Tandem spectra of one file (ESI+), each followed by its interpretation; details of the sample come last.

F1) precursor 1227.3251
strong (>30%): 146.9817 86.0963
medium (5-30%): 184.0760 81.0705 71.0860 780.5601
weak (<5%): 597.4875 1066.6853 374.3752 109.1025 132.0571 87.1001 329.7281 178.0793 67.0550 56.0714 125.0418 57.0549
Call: Low-mass fragments fit 86.0963 C5H12N+, 81.0705 C6H9+, 71.0860 C5H11+. RT 7.6 min.

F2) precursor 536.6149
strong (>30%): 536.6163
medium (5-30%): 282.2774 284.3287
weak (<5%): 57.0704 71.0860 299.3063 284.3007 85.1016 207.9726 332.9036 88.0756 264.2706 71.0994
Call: Low-mass fragments fit 88.0756 C4H10NO+, 85.1016 C6H13+, 71.0860 C5H11+, 57.0704 C4H9+. RT 7.5 min.

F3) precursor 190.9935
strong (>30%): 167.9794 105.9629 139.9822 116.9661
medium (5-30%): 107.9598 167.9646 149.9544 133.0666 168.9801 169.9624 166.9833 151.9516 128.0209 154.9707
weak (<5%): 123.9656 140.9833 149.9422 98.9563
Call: Likely inorganic or metal-containing ion. RT 9.0 min.

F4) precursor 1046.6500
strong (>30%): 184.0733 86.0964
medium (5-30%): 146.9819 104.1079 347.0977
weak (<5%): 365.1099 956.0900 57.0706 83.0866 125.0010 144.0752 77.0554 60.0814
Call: Low-mass fragments fit 104.1079 C5H14NO+, 86.0964 C5H12N+. RT 7.7 min.

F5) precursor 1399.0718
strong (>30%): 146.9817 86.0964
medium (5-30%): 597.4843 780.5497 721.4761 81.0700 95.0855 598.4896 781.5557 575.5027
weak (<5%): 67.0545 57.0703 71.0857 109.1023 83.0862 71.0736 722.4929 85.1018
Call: Low-mass fragments fit 95.0855 C7H11+, 86.0964 C5H12N+, 81.0700 C6H9+. RT 7.5 min.

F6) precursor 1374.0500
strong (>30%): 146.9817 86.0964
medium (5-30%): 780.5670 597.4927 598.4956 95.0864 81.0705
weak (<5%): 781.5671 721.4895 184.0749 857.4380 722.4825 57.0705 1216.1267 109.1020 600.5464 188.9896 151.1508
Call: Low-mass fragments fit 86.0964 C5H12N+, 81.0705 C6H9+. RT 7.6 min.

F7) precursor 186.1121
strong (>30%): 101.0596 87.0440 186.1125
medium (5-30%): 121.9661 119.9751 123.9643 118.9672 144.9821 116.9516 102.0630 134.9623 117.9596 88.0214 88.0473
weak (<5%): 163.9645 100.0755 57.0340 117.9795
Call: Tentative composition C9H16NO3+. RT 7.6 min.

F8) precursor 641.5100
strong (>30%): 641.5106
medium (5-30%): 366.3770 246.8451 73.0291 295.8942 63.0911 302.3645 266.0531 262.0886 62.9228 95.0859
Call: Ion formula C39H70NaO5+; adduct and structure open. This ion alone may not settle the call. RT 7.6 min.

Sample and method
Sample origin: Homo sapiens
MS platform: Q Exactive
Preparation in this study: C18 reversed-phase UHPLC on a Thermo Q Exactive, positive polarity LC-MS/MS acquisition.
Material: blood plasma
Method: C18 RP-UHPLC, positive mode, Q Exactive
Title: ONR HumanStudy
Keywords: Sleep
Accession: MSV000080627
